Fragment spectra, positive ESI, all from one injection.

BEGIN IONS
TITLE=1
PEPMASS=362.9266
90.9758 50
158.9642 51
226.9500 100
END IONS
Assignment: Likely inorganic or metal-containing ion. Observed at 14.6 min.

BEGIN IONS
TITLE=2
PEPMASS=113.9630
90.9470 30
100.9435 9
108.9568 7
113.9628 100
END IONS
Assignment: Likely inorganic or metal-containing ion. Observed at 14.8 min.

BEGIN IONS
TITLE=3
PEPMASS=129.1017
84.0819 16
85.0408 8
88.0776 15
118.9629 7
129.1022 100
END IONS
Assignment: Composition C6H13N2O+; not identified further. This scan alone may not settle the call. Observed at 14.6 min.

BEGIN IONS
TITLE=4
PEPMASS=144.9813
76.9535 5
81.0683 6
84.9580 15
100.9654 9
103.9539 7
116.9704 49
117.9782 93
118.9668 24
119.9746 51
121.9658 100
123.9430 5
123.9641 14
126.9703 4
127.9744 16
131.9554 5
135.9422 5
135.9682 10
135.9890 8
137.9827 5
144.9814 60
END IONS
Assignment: Likely inorganic or metal-containing ion. Observed at 14.7 min.

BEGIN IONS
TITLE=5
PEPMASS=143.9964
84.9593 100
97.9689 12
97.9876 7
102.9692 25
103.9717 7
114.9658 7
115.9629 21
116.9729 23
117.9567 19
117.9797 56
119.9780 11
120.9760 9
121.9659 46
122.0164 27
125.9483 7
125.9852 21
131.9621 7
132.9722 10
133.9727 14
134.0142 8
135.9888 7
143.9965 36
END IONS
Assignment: Likely inorganic or metal-containing ion. Observed at 14.7 min.

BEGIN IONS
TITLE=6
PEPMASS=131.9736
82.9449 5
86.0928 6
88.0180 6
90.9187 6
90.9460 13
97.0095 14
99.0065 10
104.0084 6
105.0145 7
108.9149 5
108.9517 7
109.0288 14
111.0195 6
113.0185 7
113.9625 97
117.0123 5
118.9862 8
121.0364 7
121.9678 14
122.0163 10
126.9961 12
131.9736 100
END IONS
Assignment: Reads as iron adduct ion (FeC2H6NO2+). This scan alone may not settle the call. Observed at 14.8 min.

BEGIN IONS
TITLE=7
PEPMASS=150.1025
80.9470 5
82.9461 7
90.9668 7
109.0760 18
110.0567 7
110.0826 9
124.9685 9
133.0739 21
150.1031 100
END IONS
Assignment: Ion formula probably C8H12N3+. This scan alone may not settle the call. Observed at 14.6 min.

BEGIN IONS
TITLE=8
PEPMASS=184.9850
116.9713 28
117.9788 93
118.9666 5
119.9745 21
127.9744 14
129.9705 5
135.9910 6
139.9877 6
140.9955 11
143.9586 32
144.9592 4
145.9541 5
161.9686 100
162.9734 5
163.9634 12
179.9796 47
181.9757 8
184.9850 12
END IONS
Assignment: Likely inorganic or metal-containing ion. Observed at 14.6 min.

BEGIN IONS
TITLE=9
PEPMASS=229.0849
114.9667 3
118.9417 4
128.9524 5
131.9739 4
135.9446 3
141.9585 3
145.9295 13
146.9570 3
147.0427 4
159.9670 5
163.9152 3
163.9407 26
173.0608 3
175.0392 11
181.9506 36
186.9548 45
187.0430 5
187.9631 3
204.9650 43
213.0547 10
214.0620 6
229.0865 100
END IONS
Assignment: C14H13O3+; most likely C14H12O3 as [M+H]+. No structure assigned. Much of the strong signal is not assigned to this ion. Observed at 14.9 min.

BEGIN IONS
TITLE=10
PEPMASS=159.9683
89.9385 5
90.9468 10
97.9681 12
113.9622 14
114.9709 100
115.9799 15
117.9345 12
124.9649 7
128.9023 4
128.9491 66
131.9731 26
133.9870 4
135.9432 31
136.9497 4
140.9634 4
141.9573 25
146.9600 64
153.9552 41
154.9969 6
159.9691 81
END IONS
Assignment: Likely inorganic or metal-containing ion. Observed at 14.8 min.

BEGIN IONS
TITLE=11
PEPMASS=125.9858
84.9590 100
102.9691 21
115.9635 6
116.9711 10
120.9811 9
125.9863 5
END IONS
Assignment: Likely inorganic or metal-containing ion. Observed at 14.7 min.

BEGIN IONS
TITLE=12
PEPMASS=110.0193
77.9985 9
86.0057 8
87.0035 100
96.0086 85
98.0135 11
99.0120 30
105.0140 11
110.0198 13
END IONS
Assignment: Reads as magnesium adduct ion (MgC2H7O2Na+). This scan alone may not settle the call. Observed at 14.8 min.

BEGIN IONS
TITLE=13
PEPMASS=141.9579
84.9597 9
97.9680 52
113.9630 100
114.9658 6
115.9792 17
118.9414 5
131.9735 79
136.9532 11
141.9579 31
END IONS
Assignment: Likely inorganic or metal-containing ion. Observed at 14.8 min.

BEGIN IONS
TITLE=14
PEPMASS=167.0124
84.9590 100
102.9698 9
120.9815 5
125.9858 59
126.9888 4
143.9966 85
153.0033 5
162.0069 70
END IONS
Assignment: Likely inorganic or metal-containing ion. Observed at 14.7 min.

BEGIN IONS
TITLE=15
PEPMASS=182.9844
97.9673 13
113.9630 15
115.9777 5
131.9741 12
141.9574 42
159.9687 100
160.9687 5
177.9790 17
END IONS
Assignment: Likely inorganic or metal-containing ion. Observed at 14.9 min.

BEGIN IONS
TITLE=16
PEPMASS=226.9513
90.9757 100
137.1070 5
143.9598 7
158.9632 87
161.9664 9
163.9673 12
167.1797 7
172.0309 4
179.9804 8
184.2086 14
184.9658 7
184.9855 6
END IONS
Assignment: Likely inorganic or metal-containing ion. Observed at 14.5 min.

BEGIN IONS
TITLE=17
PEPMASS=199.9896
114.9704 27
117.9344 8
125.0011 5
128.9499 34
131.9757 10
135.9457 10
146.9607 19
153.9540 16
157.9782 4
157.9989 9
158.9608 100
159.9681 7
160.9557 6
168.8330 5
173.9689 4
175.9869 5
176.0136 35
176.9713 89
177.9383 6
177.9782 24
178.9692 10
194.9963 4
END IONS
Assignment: Likely inorganic or metal-containing ion. Observed at 14.9 min.

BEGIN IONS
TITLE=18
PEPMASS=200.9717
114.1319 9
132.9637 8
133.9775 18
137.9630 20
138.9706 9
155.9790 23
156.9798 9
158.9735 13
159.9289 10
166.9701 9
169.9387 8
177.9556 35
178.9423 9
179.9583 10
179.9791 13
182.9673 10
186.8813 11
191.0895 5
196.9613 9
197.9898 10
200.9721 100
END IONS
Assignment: Likely inorganic or metal-containing ion. Observed at 14.6 min.

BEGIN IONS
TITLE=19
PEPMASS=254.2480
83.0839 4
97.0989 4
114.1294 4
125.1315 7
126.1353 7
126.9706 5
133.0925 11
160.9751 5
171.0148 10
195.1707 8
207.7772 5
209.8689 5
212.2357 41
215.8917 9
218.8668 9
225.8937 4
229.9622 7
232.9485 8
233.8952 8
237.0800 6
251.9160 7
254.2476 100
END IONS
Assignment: Composition C16H32NO+; not identified further. This scan alone may not settle the call. Observed at 14.6 min.

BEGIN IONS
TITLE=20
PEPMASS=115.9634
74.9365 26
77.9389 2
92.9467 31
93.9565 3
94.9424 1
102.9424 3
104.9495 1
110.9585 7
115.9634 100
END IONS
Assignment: Likely inorganic or metal-containing ion. Observed at 14.7 min.

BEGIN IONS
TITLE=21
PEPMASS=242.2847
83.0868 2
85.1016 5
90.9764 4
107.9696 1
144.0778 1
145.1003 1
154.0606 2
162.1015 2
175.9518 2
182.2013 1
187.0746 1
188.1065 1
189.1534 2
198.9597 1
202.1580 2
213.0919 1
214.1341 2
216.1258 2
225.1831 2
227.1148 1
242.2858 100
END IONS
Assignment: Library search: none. No confident formula. Observed at 14.6 min.

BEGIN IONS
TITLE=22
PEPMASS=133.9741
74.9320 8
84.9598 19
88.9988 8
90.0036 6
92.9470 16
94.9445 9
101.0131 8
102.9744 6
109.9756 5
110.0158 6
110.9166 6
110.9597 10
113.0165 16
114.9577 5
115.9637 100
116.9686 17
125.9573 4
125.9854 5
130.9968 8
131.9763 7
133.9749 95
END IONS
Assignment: Likely inorganic or metal-containing ion. This scan alone may not settle the call. Observed at 14.7 min.

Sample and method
Species: Citrus sinensis
Acquired on: maXis 4G
Preparation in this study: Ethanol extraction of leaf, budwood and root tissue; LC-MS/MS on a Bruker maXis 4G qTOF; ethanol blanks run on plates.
Setting: orchard grove
Genotype: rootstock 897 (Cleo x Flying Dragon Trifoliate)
Strain: Ruby Red scion
Disease rating: 2.5
Extract: ethanol
Material: Leaf
Project: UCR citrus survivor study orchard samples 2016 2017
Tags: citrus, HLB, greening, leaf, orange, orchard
